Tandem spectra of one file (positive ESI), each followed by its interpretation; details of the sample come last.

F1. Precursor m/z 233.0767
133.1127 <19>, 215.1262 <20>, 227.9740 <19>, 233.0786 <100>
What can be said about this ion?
Best ion formula, uncertain: C11H14NaO4+. A better scan would help confirm this. Eluted at 353 s.

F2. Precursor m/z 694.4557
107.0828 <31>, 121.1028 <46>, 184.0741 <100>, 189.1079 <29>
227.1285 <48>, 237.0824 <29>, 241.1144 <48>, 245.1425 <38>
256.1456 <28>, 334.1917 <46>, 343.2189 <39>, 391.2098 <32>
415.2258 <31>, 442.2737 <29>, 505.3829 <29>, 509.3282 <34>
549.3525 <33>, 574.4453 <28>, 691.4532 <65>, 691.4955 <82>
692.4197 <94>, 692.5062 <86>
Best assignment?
No formula scored well. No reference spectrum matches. Eluted at 422 s.

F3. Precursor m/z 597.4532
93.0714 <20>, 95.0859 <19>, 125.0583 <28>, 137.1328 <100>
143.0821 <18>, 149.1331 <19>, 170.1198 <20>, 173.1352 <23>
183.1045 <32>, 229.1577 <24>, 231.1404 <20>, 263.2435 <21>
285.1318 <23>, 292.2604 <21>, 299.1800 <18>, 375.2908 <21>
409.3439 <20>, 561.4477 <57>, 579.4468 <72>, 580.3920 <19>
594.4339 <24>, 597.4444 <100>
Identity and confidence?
Fragments with one fitting formula: 149.1331 C11H17+, 137.1328 C10H17+, 95.0859 C7H11+. No formula scored well. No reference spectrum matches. Eluted at 500 s.

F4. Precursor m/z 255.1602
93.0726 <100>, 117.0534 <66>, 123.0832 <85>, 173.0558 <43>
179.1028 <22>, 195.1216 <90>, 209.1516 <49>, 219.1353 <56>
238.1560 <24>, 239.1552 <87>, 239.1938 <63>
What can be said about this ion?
Best ion formula, uncertain: C14H23O4+. This spectrum alone may not be enough to confirm it. Some main peaks are unassigned, so the spectrum may be mixed. Eluted at 567 s.

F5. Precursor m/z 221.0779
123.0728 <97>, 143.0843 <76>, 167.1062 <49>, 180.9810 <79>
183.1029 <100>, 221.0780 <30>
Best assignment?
Best ion formula, uncertain: C10H14NaO4+. Another ion of the same compound would help confirm this. Some main peaks are unassigned, so the spectrum may be mixed. Eluted at 115 s.

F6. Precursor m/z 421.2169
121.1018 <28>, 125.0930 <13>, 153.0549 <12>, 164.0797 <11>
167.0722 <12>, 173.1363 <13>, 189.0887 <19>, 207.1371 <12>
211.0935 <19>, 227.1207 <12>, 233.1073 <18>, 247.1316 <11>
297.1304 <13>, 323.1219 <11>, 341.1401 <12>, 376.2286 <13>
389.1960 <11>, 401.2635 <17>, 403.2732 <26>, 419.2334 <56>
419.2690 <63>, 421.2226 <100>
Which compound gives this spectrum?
Fragments with one fitting formula: 121.1018 C9H13+. No formula scored well. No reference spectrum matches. Eluted at 277 s.

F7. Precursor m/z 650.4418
173.0739 <6>, 184.0723 <100> [C5H15NO4P+], 185.0808 <8> [C9H13O4+], 199.1431 <6>
205.1079 <8> [C9H17O5+], 235.1682 <8> [C15H23O2+], 240.1420 <8> [C9H22NO6+], 247.1628 <7>
280.2401 <9>, 314.1603 <6> [C15H24NO6+], 317.1718 <8>, 329.1835 <7>
335.2224 <7> [C20H31O4+], 337.1079 <16>, 354.1734 <6>, 362.2170 <6>
395.3430 <7>, 613.4062 <8>, 635.3865 <6>, 647.4431 <8>
648.4275 <13>, 650.4372 <40> [C33H65NO9P+ precursor]
Identity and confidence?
Tentatively the lipid PC 25:1;O (C33H64NO9P, [M+H]+). A better scan would help confirm this. Confidence 0.69. Eluted at 411 s.

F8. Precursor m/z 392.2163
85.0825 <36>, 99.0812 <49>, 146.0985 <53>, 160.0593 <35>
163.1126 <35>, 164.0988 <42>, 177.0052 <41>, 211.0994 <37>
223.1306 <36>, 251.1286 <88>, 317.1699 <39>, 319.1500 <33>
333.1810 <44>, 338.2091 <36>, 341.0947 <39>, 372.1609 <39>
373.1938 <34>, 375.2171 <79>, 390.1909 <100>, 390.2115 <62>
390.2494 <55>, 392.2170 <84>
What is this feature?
Fragments with one fitting formula: 163.1126 C11H15O+, 99.0812 C6H11O+. No formula scored well. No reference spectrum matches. Eluted at 223 s.

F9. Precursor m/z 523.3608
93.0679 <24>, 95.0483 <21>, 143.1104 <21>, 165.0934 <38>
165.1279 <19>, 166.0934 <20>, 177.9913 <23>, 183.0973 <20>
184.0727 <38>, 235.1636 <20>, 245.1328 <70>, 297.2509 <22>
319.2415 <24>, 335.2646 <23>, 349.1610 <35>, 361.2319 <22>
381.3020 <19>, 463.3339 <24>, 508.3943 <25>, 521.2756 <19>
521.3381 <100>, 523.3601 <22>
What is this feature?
Fragments with one fitting formula: 165.1279 C11H17O+. No formula scored well. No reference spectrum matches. Eluted at 387 s.

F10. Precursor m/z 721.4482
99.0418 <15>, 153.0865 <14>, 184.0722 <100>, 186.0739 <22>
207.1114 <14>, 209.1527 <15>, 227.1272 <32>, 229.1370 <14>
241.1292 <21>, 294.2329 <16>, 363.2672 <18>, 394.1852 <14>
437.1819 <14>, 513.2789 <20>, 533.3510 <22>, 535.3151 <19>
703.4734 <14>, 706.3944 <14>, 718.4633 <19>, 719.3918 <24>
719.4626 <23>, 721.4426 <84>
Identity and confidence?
Best ion formula, uncertain: C36H67NO11P+. What was isolated is the M+1 isotope of that ion. Confidence 0.66. Eluted at 390 s.

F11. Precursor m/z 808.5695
125.0997 <4>, 159.0722 <4>, 184.0725 <100> [C5H15NO4P+], 185.0711 <5>
209.1085 <3>, 227.1373 <3>, 311.2208 <4> [C18H31O4+], 318.1731 <4>
325.1568 <4>, 351.2092 <5>, 445.2307 <17>, 446.2227 <4>
448.3184 <4> [C23H47NO5P+], 449.2836 <4>, 483.2932 <4>, 578.3242 <4>
650.4450 <4>, 689.4115 <4>, 789.4801 <4>, 792.5251 <4>
806.4690 <6>, 808.5690 <43> [C42H83NO11P+ precursor]
What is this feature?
Ion C42H83NO11P+, likely [M+H]+ of C42H82NO11P; structure open. Likely class: Glycerophospholipids. Confidence 0.79. Eluted at 411 s.
Structure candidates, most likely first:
- CCCCCCCCCCCCCCCC(=O)OCC(COP(=O)([O-])OCC[N+](C)(C)C)OC(=O)CCCCCCCC1OOC(CCCCCCCC)O1 as [M+H]+: 0.45
- CCCCCCCCCCCCCCCC(=O)OCC(COP(=O)(O)OCC[N+](C)(C)C)OC(=O)CCCCCCCC1OOOC1CCCCCCCC as [M]+: 0.07
- none of these: 0.48

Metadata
Mass spectrometer: maXis
Study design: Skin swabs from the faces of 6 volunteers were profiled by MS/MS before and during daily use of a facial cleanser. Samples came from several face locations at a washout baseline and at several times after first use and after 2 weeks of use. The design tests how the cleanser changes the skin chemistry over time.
Run type: blank
Dataset: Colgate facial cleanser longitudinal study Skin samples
